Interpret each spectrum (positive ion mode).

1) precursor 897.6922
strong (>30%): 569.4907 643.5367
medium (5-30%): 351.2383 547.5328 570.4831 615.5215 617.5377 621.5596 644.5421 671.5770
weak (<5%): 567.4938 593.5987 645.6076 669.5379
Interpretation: The ion is C57H94NaO6+. This scan alone may not settle the call. Retention 26.2 min.

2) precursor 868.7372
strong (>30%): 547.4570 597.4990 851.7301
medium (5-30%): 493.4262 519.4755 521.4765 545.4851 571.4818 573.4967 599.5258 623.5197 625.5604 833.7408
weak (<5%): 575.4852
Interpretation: Ion formula probably C55H98NO6+. Class: Glycerolipids. Estimated probability 0.80. Retention 26.4 min.
Peaks:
- m/z 493.4262 C31H57O4+
- m/z 519.4755 C34H63O3+
- m/z 547.4570 C34H61NO4+•
- m/z 599.5258 C36H71O6+

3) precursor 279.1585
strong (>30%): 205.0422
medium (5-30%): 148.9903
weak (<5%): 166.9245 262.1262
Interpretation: Ion formula probably C16H23O4+. Much of the strong signal is not assigned to this ion. Retention 26.4 min.

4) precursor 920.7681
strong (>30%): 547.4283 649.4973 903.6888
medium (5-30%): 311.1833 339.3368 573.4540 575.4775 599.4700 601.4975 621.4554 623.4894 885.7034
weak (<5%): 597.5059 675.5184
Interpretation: Ion formula probably C59H102NO6+. Much of the strong signal is not assigned to this ion. Retention 26.6 min.

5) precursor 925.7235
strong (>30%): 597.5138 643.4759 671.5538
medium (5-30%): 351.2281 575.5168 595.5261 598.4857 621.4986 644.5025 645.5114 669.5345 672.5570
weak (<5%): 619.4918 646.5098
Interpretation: Ion formula probably C59H98NaO6+. This scan alone may not settle the call. Retention 26.8 min.

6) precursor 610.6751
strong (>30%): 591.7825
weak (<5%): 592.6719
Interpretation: Ion formula probably C41H86NO+. The selected precursor is its M+2 isotope peak. Retention 26.8 min.

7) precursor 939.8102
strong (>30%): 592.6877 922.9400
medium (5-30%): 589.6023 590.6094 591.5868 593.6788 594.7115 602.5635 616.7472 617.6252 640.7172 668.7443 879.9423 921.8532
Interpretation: Ion formula probably C59H107N2O6+. Another ion of the same compound would help confirm this. Retention 27.4 min.

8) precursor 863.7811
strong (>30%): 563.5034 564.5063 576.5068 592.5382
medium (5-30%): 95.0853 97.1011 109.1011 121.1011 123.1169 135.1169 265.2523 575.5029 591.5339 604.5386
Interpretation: Ion formula probably C53H103N2O6+. Another ion of the same compound would help confirm this. Estimated probability 0.74. Retention 27.6 min.
Peaks:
- m/z 95.0853 C7H11+
- m/z 97.1011 C7H13+
- m/z 109.1011 C8H13+
- m/z 121.1011 C9H13+
- m/z 123.1169 C9H15+
- m/z 135.1169 C10H15+
- m/z 265.2523 C18H33O+
- m/z 563.5034 C36H67O4+
- m/z 575.5029 C37H67O4+
- m/z 591.5339 C38H71O4+

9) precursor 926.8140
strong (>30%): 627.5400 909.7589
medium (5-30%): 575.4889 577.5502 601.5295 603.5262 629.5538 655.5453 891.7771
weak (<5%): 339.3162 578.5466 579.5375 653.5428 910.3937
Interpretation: The ion is C59H108NO6+. Retention 27.7 min.

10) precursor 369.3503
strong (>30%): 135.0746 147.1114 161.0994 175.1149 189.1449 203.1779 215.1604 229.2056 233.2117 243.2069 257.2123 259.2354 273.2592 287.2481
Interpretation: The ion is C27H45+. This scan alone may not settle the call. Much of the strong signal is not assigned to this ion. Retention 27.7 min.

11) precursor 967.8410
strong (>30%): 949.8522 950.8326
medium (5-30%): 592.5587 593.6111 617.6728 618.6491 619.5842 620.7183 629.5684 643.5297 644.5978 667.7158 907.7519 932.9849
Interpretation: The ion is C61H111N2O6+. Another ion of the same compound would help confirm this. Retention 27.8 min.

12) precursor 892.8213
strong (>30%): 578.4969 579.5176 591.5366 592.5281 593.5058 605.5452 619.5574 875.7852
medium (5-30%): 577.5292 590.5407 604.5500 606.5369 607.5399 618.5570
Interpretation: Ion formula probably C56H108NO6+. The selected precursor is its M+2 isotope peak. Retention 28.2 min.

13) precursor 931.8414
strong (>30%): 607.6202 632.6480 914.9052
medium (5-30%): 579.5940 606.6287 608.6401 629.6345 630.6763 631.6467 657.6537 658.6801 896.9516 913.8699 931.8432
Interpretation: The ion is C58H111N2O6+. Another ion of the same compound would help confirm this. Retention 28.2 min.

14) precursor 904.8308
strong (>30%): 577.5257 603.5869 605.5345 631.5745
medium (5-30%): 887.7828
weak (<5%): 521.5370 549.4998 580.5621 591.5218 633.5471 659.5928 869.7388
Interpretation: Ion formula probably C57H110NO6+. Retention 28.3 min.

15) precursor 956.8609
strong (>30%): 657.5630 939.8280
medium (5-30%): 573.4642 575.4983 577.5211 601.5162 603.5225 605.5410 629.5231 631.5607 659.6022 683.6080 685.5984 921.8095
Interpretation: The ion is C61H114NO6+. Retention 28.4 min.

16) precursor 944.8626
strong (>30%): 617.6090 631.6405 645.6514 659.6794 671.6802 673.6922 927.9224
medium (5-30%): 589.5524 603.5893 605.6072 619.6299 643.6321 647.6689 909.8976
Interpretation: Ion formula probably C60H114NO6+. Retention 28.7 min.

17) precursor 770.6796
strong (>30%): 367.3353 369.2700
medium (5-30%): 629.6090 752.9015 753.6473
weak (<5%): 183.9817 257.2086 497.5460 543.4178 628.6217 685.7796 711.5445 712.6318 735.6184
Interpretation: The ion is C53H88NO2+. This scan alone may not settle the call. Retention 28.7 min.

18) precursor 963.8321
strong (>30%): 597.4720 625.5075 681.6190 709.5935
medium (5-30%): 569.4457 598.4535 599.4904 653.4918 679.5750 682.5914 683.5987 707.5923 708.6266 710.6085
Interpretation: Ion formula probably C63H111O6+. Another ion of the same compound would help confirm this. Retention 28.8 min.

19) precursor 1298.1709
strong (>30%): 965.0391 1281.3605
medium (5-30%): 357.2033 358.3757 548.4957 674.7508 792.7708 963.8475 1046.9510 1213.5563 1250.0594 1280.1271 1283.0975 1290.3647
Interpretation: The ion is C90H153O4+. Another ion of the same compound would help confirm this. Retention 28.9 min.

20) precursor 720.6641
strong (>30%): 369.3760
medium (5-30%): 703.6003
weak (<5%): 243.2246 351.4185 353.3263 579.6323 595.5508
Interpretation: Ion formula probably C49H86NO2+. Another ion of the same compound would help confirm this. Retention 28.9 min.

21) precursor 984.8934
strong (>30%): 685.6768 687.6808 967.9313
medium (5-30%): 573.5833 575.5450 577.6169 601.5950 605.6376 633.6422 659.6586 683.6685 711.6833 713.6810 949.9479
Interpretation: Ion formula probably C63H118NO6+. Retention 28.9 min.

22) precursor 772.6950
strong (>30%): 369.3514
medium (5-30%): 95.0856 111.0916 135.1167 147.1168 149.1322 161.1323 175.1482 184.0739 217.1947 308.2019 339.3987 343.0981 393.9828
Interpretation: A weak lead: CE 26:5, C53H86O2, [M+NH4]+. Estimated probability 0.70. Retention 29.0 min.
Peaks:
- m/z 95.0856 C7H11+
- m/z 135.1167 C10H15+
- m/z 147.1168 C11H15+
- m/z 149.1322 C11H17+
- m/z 161.1323 C12H17+
- m/z 175.1482 C13H19+
- m/z 217.1947 C16H25+
- m/z 308.2019 C21H26NO+
- m/z 339.3987 C24H51+
- m/z 369.3514 C27H45+

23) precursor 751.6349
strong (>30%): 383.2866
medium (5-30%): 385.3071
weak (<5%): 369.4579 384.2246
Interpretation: Ion formula probably C51H84NaO2+. Another ion of the same compound would help confirm this. Much of the strong signal is not assigned to this ion. Retention 29.0 min.

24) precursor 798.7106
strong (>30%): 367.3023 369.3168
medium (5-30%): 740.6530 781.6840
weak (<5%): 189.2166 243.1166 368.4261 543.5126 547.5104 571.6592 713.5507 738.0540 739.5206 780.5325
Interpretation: Ion formula probably C55H92NO2+. Estimated probability 0.52. Retention 29.1 min.
Peaks:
- m/z 369.3168 C26H41O+
- m/z 781.6840 C55H89O2+

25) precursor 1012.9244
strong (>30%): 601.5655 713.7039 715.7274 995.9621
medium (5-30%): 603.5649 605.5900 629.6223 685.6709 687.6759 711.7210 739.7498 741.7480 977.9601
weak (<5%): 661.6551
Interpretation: Ion formula probably C65H122NO6+. This scan alone may not settle the call. Retention 29.3 min.

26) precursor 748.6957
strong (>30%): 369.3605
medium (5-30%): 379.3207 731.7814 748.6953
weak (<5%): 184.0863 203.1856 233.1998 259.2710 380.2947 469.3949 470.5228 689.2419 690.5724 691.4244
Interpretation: Ion formula probably C51H90NO2+. This scan alone may not settle the call. Estimated probability 0.75. Retention 29.4 min.

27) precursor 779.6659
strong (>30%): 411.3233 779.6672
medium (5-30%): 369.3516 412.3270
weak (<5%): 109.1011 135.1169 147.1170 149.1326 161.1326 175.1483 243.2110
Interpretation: Likely the lipid CE 26:4 (C53H88O2, [M+Na]+). Another ion of the same compound would help confirm this. Estimated probability 0.71. Retention 29.4 min.
Peaks:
- m/z 369.3516 C27H45+
- m/z 411.3233 C26H44NaO2+
- m/z 779.6672 C53H88NaO2+ (precursor)

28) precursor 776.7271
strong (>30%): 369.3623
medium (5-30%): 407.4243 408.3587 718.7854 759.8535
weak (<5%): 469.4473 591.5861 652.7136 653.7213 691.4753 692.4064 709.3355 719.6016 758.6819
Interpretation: Ion formula probably C53H94NO2+. This scan alone may not settle the call. Retention 30.0 min.

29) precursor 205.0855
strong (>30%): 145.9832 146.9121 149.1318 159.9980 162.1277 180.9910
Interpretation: Ion formula probably C12H13O3+. This scan alone may not settle the call. Retention 30.5 min.

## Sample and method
Organism: Homo sapiens
Mass spectrometer: LTQ Orbitrap Velos
Time: 48 h post infection
Material: cultured cells (lipid extract)
Strain: Huh7 cell line
Treatment: Zika virus infection
Method: positive ion mode lipidomics, LC-MS/MS
Data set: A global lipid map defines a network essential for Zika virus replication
